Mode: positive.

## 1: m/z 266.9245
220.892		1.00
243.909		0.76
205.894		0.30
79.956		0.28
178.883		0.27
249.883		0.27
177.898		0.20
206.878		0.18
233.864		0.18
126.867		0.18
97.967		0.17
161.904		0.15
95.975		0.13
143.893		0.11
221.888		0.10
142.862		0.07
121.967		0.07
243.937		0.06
Likely inorganic or metal-containing ion. Retention time: 15.2 min.

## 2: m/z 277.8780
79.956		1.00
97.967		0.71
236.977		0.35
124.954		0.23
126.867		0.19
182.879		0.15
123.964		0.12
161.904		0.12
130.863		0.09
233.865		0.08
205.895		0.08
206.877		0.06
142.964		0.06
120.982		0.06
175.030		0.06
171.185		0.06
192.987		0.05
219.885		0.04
Likely inorganic or metal-containing ion. Retention time: 15.2 min.

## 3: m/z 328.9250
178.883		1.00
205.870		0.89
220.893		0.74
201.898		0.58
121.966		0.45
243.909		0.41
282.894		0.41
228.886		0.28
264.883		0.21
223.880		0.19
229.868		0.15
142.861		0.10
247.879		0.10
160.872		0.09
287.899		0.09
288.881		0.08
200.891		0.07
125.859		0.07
Likely inorganic or metal-containing ion. Retention time: 15.2 min.

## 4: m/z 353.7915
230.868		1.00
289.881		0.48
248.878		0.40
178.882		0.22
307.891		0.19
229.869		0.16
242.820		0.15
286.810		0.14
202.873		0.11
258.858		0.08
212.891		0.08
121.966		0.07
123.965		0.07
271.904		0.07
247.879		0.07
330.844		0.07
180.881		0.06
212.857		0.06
Likely inorganic or metal-containing ion. Retention time: 15.4 min.

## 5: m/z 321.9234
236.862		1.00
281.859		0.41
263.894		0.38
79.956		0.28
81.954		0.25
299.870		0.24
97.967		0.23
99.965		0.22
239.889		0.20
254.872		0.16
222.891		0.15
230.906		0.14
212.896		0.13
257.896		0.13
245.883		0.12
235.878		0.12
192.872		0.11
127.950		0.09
Fragments: 222.891 C5H3Cl3NaS+, 97.967 CHNNaOS+. Tentative composition C9H8Cl3NNaO2S+. Some main peaks are unassigned, so the spectrum may be mixed. Retention time: 15.1 min.

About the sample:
Mass spectrometer: Q Exactive
Setting: pH 8
Material: siderophore standard mixture
Run type: standard
Treatment: mixed metals added (Zn, Fe, Cu, Co, Ni, Mn)
Dose: 100
Title: Siderophore Standard Mixture with mixed metal additions (Cu,Zn,Fe,Ni,Co,Mn)
Tags: metal addition, siderophore, ionophore, copper, iron, zinc
MassIVE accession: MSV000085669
